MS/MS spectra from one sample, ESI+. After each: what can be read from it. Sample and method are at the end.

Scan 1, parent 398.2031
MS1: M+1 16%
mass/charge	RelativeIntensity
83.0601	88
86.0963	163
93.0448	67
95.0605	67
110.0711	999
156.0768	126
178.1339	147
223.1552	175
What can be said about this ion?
[M+H]+ of C17H27N5O6; a weak lead is CCC(C)C(NC(=O)C(N)Cc1cnc[nH]1)C(=O)NC(CCC(=O)O)C(=O)O or something close to it. Class: Polypeptides. (p = 0.52). RT = 10.6 min CE 50.
Peak assignments: 83.0601 = C4H7N2+; 86.0963 = C5H12N+; 93.0448 = C5H5N2+; 95.0605 = C5H7N2+; 110.0711 = C5H8N3+; 156.0768 = C6H10N3O2+; 178.1339 = C10H16N3+; 223.1552 = C11H19N4O+
Chance of each structure for C17H27N5O6 [M+H]+: CCC(C)C(NC(=O)C(N)Cc1cnc[nH]1)C(=O)NC(CCC(=O)O)C(=O)O, p=40%; CC(C)CC(NC(=O)C(N)Cc1cnc[nH]1)C(=O)NC(CCC(=O)O)C(=O)O, p=8%; something else, p=52%

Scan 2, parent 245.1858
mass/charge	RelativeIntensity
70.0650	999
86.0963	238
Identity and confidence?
Ion C12H25N2O3+, likely [M+H]+ of C12H24N2O3; structure open. Class: Carboxylic acids and derivatives. (p = 0.88) The spectrum may be mixed. RT = 10.6 min CE 50.
Peak assignments: 70.0650 = C4H8N+; 86.0963 = C5H12N+
Chance of each structure for C12H24N2O3 [M+H]+: Leucylleucine, CC(C)CC(N)C(=O)NC(CC(C)C)C(=O)O, p=21%; Ornithine-C7:0, CCCCCCC(=O)NC(CCCN)C(=O)O, p=4%; H-Leu-Ile-OH, CCC(C)C(NC(=O)C(N)CC(C)C)C(=O)O, p=4%; something else, p=71%

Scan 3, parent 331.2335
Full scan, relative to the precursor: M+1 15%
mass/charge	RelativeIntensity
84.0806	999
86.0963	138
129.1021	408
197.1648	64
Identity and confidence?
[M+H]+ of C15H30N4O4; a weak lead is Lys-Ala-Leu, CC(C)CC(NC(=O)C(C)NC(=O)C(N)CCCCN)C(=O)O or something close to it. Class: Polypeptides. (p = 0.52). RT = 10.6 min CE 50.
Peak assignments: 84.0806 = C5H10N+; 86.0963 = C5H12N+; 129.1021 = C6H13N2O+; 197.1648 = C11H21N2O+
Chance of each structure for C15H30N4O4 [M+H]+: Lys-Ala-Ile, CCC(C)C(NC(=O)C(C)NC(=O)C(N)CCCCN)C(=O)O, p=30%; Lys-Ala-Leu, CC(C)CC(NC(=O)C(C)NC(=O)C(N)CCCCN)C(=O)O, p=12%; Lys-Ile-Ala, CCC(C)C(NC(=O)C(N)CCCCN)C(=O)NC(C)C(=O)O, p=5%; something else, p=53%

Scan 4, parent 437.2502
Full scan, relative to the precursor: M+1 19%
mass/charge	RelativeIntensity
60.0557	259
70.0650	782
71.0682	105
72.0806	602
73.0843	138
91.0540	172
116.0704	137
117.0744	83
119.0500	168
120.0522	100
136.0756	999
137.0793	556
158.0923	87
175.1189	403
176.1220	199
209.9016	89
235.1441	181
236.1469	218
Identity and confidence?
[M+H]+ of C20H32N6O5; a weak lead is Tyr-Val-Arg, CC(C)C(NC(=O)C(N)Cc1ccc(O)cc1)C(=O)NC(CCCN=C(N)N)C(=O)O or something close to it. Class: Polypeptides. (p = 0.52). RT = 10.6 min CE 50.
Peak assignments: 70.0650 = C4H8N+; 72.0806 = C4H10N+; 91.0540 = C7H7+; 116.0704 = C5H10NO2+; 136.0756 = C8H10NO+; 158.0923 = C6H12N3O2+; 175.1189 = C6H15N4O2+; 235.1441 = C13H19N2O2+
Chance of each structure for C20H32N6O5 [M+H]+: Tyr-Val-Arg, CC(C)C(NC(=O)C(N)Cc1ccc(O)cc1)C(=O)NC(CCCN=C(N)N)C(=O)O, p=11%; something else, p=89%

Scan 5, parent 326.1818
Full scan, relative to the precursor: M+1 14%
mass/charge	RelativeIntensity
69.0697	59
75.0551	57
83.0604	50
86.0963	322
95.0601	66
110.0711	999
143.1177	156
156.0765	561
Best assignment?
[M+H]+ of C14H23N5O4; a weak lead is CCC(C)C(NC(=O)CN)C(=O)NC(Cc1cnc[nH]1)C(=O)O or something close to it. Class: Polypeptides. (p = 0.52). RT = 10.6 min CE 50.
Peak assignments: 69.0697 = C5H9+; 75.0551 = C2H7N2O+; 83.0604 = C4H7N2+; 86.0963 = C5H12N+; 95.0601 = C5H7N2+; 110.0711 = C5H8N3+; 143.1177 = C7H15N2O+; 156.0765 = C6H10N3O2+
Chance of each structure for C14H23N5O4 [M+H]+: CCC(C)C(NC(=O)CN)C(=O)NC(Cc1cnc[nH]1)C(=O)O, p=38%; CC(C)CC(NC(=O)CN)C(=O)NC(Cc1cnc[nH]1)C(=O)O, p=5%; something else, p=57%

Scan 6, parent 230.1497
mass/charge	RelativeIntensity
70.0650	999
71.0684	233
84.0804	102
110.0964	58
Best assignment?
Ion C10H20N3O3+, likely [M+H]+ of C10H19N3O3; structure open. (p = 0.89) The spectrum may be mixed. RT = 10.6 min CE 50.
Peak assignments: 70.0650 = C4H8N+; 84.0804 = C5H10N+; 110.0964 = C7H12N+

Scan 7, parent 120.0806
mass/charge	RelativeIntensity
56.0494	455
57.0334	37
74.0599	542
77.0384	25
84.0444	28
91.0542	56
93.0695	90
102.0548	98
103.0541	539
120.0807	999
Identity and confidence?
Composition C8H10N+; not identified further. Possibly formed in the source. (p = 1.00) The spectrum may be mixed. RT = 10.6 min CE 50.
Peak assignments: 56.0494 = C3H6N+; 77.0384 = C6H5+; 91.0542 = C7H7+; 93.0695 = C7H9+; 103.0541 = C8H7+; 120.0807 = precursor

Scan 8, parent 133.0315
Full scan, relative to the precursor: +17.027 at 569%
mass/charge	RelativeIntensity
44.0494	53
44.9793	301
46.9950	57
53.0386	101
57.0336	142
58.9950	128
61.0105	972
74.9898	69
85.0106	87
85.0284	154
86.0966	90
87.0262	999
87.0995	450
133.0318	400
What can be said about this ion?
Ion C5H9O2S+, likely [M+H]+ of C5H8O2S; structure open. (p = 0.73). RT = 10.6 min CE 50.
Peak assignments: 44.9793 = CHS+; 46.9950 = CH3S+; 53.0386 = C4H5+; 57.0336 = C3H5O+; 58.9950 = C2H3S+; 61.0105 = C2H5S+; 74.9898 = C2H3OS+; 85.0106 = C4H5S+; 85.0284 = C4H5O2+; 87.0262 = C4H7S+; 133.0318 = precursor
Chance of each structure for C5H8O2S [M+H]+: 3-methylsulfanyloxolan-2-one, CSC1CCOC1=O, p=19%; something else, p=81%

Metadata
Sample origin: Escherichia coli
Mass spectrometer: Thermo Orbitrap Exploris 240
Run details: strain: clinical isolate; material: culture supernatant; dose: 4x MIC; time: 0 h
Title: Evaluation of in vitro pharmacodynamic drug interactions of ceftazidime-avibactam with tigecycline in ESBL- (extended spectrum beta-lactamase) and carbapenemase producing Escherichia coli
